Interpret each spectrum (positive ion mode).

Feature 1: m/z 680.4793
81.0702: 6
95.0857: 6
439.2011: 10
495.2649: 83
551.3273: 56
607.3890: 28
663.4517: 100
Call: [M+NH4]+ of C42H63O4P, probably Tris(2,4-di-tert-butylphenyl)phosphate, CC(C)(C)c1ccc(OP(=O)(Oc2ccc(C(C)(C)C)cc2C(C)(C)C)Oc2ccc(C(C)(C)C)cc2C(C)(C)C)c(C(C)(C)C)c1. Estimated probability 0.71. Retention 19.2 min.
Chance of each structure for C42H63O4P [M+NH4]+: Tris(2,4-di-tert-butylphenyl)phosphate, CC(C)(C)c1ccc(OP(=O)(Oc2ccc(C(C)(C)C)cc2C(C)(C)C)Oc2ccc(C(C)(C)C)cc2C(C)(C)C)c(C(C)(C)C)c1: 71%; tris(3,5-ditert-butylphenyl) phosphate, CC(C)(C)c1cc(OP(=O)(Oc2cc(C(C)(C)C)cc(C(C)(C)C)c2)Oc2cc(C(C)(C)C)cc(C(C)(C)C)c2)cc(C(C)(C)C)c1: 4%; something else: 25%

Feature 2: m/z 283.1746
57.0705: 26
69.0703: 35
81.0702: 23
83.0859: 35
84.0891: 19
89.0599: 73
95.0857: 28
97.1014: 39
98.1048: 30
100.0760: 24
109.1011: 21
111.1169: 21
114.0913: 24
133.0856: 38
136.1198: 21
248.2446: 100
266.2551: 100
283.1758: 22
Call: The ion is C12H27O7+. A better scan would help confirm this. Retention 19.1 min.

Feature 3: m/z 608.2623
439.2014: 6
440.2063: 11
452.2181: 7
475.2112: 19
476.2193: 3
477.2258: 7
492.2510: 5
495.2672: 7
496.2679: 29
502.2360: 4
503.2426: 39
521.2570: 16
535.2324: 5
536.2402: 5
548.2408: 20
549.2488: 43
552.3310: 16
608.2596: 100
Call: Mass differences fit C2H4O2 to 548.2408. Retention 18.9 min.

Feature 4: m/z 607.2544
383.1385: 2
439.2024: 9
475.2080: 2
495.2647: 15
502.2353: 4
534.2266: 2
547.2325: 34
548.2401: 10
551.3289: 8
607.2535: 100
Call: C35H35N4O6+; most likely C35H34N4O6 as [M+H]+. No structure assigned. Class: Tetrapyrroles and derivatives. Estimated probability 0.89. Retention 18.7 min.
Chance of each structure for C35H34N4O6 [M+H]+: C=Cc1c(C)c2cc3nc(cc4[nH]c(cc5nc(cc1[nH]2)C(C)=C5CCC(=O)O)c(C)c4C=CC(=O)O)C(CCC(=O)O)=C3C: 30%; something else: 70%

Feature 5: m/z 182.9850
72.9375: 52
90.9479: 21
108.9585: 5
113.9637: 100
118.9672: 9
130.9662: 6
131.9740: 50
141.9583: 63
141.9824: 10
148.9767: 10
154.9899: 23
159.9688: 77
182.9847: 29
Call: Likely inorganic or metal-containing ion. Estimated probability 0.80. Retention 19.2 min.

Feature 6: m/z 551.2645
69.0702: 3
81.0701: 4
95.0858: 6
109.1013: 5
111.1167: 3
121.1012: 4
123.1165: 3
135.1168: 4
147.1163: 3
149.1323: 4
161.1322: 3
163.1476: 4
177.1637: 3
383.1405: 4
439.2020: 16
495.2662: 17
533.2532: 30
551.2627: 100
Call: Ion formula probably C33H35N4O4+. Estimated probability 0.70. Retention 19.0 min.
Chance of each structure for C33H34N4O4 [M+H]+: C=Cc1c(C)c2cc3nc(c(C)c4[nH]c(cc5nc(cc1[nH]2)C(C)=C5CC)c(C)c4C(=O)O)C(CCC(=O)O)=C3C: 16%; something else: 84%

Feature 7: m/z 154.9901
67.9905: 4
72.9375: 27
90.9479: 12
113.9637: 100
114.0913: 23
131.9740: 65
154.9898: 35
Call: Likely inorganic or metal-containing ion. Estimated probability 0.80. Retention 19.7 min.

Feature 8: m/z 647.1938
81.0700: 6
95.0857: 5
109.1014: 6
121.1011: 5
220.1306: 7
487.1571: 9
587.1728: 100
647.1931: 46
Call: Ion formula probably C29H36NaO15+. Estimated probability 0.70. Retention 19.3 min.

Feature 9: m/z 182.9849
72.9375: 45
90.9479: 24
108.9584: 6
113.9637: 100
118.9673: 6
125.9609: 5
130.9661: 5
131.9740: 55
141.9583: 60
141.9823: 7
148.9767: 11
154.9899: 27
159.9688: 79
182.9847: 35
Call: Likely inorganic or metal-containing ion. Estimated probability 0.80. Retention 18.6 min.

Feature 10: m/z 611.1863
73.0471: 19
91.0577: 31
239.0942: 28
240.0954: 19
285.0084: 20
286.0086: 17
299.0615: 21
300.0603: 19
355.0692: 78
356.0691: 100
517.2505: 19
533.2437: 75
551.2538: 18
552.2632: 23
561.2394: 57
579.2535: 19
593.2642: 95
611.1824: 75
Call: Not annotated. Retention 18.6 min.

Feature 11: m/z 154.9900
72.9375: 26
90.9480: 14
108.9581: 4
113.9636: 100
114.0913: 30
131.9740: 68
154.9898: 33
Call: Likely inorganic or metal-containing ion. Estimated probability 0.80. Retention 18.8 min.

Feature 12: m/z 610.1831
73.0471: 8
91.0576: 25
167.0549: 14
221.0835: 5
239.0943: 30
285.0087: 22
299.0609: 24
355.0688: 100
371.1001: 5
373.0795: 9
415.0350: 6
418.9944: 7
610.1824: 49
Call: Likely siloxane background ion. Estimated probability 0.95. Retention 18.8 min.

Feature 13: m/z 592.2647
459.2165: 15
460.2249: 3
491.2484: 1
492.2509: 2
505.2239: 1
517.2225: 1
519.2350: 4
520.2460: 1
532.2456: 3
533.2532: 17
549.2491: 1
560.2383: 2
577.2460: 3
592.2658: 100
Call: Ranked ion formulas (unconfirmed): C32H38N3O8+ 0.38. Mass differences fit CH4O to 560.2383. Retention 19.6 min.

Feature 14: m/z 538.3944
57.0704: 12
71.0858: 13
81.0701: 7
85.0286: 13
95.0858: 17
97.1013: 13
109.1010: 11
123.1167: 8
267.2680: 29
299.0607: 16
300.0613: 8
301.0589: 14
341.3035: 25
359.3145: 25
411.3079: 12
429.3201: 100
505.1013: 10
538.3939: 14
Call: Probably MGMG 18:0, C27H52O9, as [M+NH4]+. Estimated probability 0.79. Retention 19.1 min.

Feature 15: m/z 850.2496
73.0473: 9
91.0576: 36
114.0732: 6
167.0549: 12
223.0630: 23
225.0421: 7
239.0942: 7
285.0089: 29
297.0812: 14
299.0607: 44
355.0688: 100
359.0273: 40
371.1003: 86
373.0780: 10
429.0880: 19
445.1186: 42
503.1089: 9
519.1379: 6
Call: Likely siloxane background ion. Estimated probability 0.95. Retention 18.8 min.

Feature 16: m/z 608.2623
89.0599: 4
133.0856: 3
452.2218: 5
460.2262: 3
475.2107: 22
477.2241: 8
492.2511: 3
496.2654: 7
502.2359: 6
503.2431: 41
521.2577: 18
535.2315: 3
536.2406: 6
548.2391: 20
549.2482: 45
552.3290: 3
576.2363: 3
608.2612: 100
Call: Low-mass fragments fit 133.0856 C6H13O3+, 89.0599 C4H9O2+. Retention 18.6 min.

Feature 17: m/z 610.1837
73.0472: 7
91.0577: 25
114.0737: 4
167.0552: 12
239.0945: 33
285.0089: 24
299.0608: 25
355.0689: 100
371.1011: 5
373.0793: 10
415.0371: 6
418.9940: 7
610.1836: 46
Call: Likely siloxane background ion. Estimated probability 0.95. Retention 19.2 min.

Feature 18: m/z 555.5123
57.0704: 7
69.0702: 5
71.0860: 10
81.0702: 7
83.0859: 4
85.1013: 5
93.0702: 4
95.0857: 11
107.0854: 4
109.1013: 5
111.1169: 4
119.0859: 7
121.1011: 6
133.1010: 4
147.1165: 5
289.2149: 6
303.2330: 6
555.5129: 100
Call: Low-mass fragments fit 121.1011 C9H13+, 95.0857 C7H11+, 81.0702 C6H9+. Retention 19.0 min.

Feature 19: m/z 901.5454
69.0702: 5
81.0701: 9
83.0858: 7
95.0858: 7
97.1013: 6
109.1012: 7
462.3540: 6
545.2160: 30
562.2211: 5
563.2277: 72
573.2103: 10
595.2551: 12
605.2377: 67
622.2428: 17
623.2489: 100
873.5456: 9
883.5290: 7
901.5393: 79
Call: Low-mass fragments fit 95.0858 C7H11+, 83.0858 C6H11+, 81.0701 C6H9+. Retention 19.7 min.

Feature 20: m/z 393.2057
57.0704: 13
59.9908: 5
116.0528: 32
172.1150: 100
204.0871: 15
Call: C18H37N2OS3+; most likely C18H36N2OS3 as [M+H]+. No structure assigned. Estimated probability 0.87. Retention 19.7 min.
Chance of each structure for C18H36N2OS3 [M+H]+: CCCCN(CCCC)C(=O)SSC(=S)N(CCCC)CCCC (in silico): 16%; CCCCN(CCCC)C(=S)S(=O)C(=S)N(CCCC)CCCC (in silico): 3%; something else: 81%

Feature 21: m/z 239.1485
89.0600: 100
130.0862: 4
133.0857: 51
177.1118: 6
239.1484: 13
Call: [M+H]+ of C10H22O6, probably pentaethylene glycol, OCCOCCOCCOCCOCCO. Class: Organooxygen compounds. Estimated probability 0.90. Retention 18.8 min.
Chance of each structure for C10H22O6 [M+H]+: pentaethylene glycol, OCCOCCOCCOCCOCCO: 90%; something else: 10%

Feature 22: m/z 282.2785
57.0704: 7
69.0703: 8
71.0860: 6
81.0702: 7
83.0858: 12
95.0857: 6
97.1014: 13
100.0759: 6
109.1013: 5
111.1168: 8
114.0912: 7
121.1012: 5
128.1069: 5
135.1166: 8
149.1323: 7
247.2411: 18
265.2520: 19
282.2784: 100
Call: A weak lead: FA 18:1 amide, C18H35NO, [M+H]+. Estimated probability 0.51. Retention 19.3 min.

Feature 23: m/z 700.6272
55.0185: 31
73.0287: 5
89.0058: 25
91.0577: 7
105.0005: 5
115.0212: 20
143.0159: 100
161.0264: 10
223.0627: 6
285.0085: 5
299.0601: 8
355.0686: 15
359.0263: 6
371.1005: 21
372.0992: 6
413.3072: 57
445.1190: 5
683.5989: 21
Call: Ion formula probably C42H86NO4S+. Estimated probability 0.57. Retention 19.6 min.
Chance of each structure for C42H82O4S [M+NH4]+: octadecyl 3-(3-octadecoxy-3-oxopropyl)sulfanylpropanoate, CCCCCCCCCCCCCCCCCCOC(=O)CCSCCC(=O)OCCCCCCCCCCCCCCCCCC: 30%; CC(C)CCCCCCCCCCCCCCCOC(=O)CCSCCC(=O)OCCCCCCCCCCCCCCCC(C)C: 12%; CCCCCCCCC(CCCCCCCC)COC(=O)CCSCCC(=O)OCC(CCCCCCCC)CCCCCCCC: 6%; something else: 52%

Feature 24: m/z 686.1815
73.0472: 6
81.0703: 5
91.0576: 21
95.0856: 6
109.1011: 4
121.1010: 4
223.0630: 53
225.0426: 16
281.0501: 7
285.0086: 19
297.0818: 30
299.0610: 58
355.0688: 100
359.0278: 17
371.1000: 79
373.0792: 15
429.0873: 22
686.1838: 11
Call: Likely siloxane background ion. Estimated probability 0.95. Retention 19.5 min.

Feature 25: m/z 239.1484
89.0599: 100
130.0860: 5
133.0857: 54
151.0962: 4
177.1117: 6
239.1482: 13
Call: [M+H]+ of C10H22O6, probably pentaethylene glycol, OCCOCCOCCOCCOCCO. Estimated probability 0.90. Retention 19.4 min.
Chance of each structure for C10H22O6 [M+H]+: pentaethylene glycol, OCCOCCOCCOCCOCCO: 90%; something else: 10%

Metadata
Organism: Solanum
Acquired on: Q Exactive Plus
Preparation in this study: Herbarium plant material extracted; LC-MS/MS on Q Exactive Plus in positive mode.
Method: positive mode, Q Exactive Plus
Material: herbarium plant specimen
Study: RFA Herbarium Solanum samples 2018
